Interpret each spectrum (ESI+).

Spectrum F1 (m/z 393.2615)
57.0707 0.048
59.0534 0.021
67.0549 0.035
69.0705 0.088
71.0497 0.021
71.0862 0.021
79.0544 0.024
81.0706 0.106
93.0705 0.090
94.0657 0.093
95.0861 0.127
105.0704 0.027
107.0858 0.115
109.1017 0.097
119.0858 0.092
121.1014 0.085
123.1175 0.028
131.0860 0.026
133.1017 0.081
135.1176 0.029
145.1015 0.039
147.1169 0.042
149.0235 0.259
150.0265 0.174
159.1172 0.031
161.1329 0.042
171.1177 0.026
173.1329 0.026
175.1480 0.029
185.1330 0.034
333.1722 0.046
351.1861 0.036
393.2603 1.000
By mass alone: 173.1329 C13H17+, 171.1177 C13H15+, 161.1329 C12H17+, 159.1172 C12H15+, 145.1015 C11H13+, 131.0860 C10H11+, 119.0858 C9H11+, 109.1017 C8H13+, 107.0858 C8H11+, 105.0704 C8H9+, 95.0861 C7H11+, 94.0657 C6H8N+, 93.0705 C7H9+, 81.0706 C6H9+, 79.0544 C6H7+, 71.0862 C5H11+, 71.0497 C4H7O+, 69.0705 C5H9+, 67.0549 C5H7+, 57.0707 C4H9+. Retention 5.2 min.

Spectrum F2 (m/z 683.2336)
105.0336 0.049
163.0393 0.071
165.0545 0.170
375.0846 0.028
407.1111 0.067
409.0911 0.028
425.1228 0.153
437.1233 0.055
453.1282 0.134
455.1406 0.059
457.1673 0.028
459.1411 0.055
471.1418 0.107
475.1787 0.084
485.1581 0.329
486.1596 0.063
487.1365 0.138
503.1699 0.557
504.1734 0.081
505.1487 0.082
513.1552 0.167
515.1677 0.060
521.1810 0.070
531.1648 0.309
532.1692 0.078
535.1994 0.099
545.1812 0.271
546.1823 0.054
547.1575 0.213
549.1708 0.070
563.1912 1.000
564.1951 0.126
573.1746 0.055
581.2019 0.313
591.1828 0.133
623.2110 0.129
No confident match or formula. Retention 5.3 min.

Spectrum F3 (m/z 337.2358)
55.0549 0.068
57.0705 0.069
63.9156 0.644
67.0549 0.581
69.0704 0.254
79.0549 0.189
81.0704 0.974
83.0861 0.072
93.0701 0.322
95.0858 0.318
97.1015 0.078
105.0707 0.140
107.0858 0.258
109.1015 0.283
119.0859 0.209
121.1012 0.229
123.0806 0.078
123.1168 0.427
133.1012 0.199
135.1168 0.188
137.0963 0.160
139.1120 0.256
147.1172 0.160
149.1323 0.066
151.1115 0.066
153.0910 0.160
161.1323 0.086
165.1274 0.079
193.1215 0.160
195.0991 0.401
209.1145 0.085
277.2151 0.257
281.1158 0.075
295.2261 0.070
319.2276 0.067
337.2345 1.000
By mass alone: 161.1323 C12H17+, 119.0859 C9H11+, 109.1015 C8H13+, 107.0858 C8H11+, 105.0707 C8H9+, 97.1015 C7H13+, 95.0858 C7H11+, 93.0701 C7H9+, 83.0861 C6H11+, 81.0704 C6H9+, 79.0549 C6H7+, 69.0704 C5H9+, 67.0549 C5H7+, 57.0705 C4H9+, 55.0549 C4H7+. Retention 5.3 min.

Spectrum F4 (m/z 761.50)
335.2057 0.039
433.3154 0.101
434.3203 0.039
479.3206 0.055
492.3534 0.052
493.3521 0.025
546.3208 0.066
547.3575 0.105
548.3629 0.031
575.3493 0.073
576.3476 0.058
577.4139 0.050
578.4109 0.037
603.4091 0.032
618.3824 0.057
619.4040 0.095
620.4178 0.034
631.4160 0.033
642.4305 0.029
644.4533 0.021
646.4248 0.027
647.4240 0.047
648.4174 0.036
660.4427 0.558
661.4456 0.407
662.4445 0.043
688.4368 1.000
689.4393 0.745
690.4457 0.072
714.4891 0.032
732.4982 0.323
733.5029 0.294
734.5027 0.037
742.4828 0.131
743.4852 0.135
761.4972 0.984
Likely Ternatin, CCC(C)C1NC(=O)C(C(O)C(C)C)NC(=O)C(C)N(C)C(=O)C(C)N(C)C(=O)C(CC(C)C)NC(=O)C(CC(C)C)N(C)C(=O)C(C)N(C)C1=O or a close isomer (C37H67N7O8, [M+Na]+). What was isolated is the M+1 isotope of that ion. Estimated probability 0.73. Retention 5.4 min.

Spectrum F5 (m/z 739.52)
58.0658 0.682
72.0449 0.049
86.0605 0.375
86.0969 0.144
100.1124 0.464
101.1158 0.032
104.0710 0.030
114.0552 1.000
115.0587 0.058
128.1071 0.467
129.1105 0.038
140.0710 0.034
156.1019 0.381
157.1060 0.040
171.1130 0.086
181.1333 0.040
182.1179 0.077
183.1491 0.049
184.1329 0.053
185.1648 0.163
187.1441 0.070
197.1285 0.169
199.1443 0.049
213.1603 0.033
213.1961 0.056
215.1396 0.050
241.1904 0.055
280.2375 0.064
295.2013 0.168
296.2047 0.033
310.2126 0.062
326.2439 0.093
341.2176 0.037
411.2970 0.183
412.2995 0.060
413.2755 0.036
[M+H]+ of C37H67N7O8; a weak lead is Ternatin, CCC(C)C1NC(=O)C(C(O)C(C)C)NC(=O)C(C)N(C)C(=O)C(C)N(C)C(=O)C(CC(C)C)NC(=O)C(CC(C)C)N(C)C(=O)C(C)N(C)C1=O or something close to it. What was isolated is the M+1 isotope of that ion. Estimated probability 0.56. Retention 5.4 min.

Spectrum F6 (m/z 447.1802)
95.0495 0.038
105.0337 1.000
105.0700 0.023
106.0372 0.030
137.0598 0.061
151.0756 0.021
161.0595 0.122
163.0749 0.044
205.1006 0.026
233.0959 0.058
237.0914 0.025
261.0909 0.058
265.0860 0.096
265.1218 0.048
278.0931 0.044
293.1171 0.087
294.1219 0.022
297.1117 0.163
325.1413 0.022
No annotation. Retention 5.5 min.

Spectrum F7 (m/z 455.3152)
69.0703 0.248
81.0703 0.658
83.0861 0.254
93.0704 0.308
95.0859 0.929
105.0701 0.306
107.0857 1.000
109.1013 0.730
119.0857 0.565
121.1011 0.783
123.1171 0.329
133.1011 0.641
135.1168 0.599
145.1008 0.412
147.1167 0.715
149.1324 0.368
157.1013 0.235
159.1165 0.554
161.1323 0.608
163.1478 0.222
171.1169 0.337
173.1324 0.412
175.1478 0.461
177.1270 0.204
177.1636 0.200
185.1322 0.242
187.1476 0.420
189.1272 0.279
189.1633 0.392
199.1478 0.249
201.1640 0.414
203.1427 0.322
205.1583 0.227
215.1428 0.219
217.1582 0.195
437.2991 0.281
By mass alone: 173.1324 C13H17+, 171.1169 C13H15+, 163.1478 C12H19+, 161.1323 C12H17+, 159.1165 C12H15+, 157.1013 C12H13+, 145.1008 C11H13+, 119.0857 C9H11+, 109.1013 C8H13+, 107.0857 C8H11+, 105.0701 C8H9+, 95.0859 C7H11+, 93.0704 C7H9+, 83.0861 C6H11+, 81.0703 C6H9+, 69.0703 C5H9+. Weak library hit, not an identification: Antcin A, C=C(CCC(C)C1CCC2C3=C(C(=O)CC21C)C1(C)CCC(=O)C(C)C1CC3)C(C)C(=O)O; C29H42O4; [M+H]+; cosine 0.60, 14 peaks. Retention 5.5 min.

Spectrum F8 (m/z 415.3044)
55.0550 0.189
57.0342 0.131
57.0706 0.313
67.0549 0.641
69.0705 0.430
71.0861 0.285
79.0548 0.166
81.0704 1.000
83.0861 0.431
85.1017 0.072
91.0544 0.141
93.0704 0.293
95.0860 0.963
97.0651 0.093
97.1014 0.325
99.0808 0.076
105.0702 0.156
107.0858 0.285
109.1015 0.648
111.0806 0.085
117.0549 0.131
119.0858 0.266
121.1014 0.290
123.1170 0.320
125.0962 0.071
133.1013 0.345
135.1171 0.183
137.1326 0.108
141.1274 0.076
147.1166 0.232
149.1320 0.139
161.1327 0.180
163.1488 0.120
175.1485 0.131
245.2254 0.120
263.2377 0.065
By mass alone: 163.1488 C12H19+, 161.1327 C12H17+, 137.1326 C10H17+, 119.0858 C9H11+, 117.0549 C5H9O3+, 109.1015 C8H13+, 107.0858 C8H11+, 105.0702 C8H9+, 97.1014 C7H13+, 95.0860 C7H11+, 93.0704 C7H9+, 91.0544 C7H7+, 85.1017 C6H13+, 83.0861 C6H11+, 81.0704 C6H9+, 79.0548 C6H7+, 71.0861 C5H11+, 69.0705 C5H9+, 67.0549 C5H7+, 57.0706 C4H9+, 57.0342 C3H5O+, 55.0550 C4H7+. Retention 5.5 min.

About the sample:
Organism: Euphorbiaceae
Mass spectrometer: Q-Exactive Plus
Preparation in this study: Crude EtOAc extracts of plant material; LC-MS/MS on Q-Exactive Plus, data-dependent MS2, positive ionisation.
Extract: ethyl acetate
Method: Q-Exactive Plus, ddMS2, positive mode
Setting: New Caledonia
Material: plant crude extract
Dataset: New Caledonian Euphorbiaceae part2
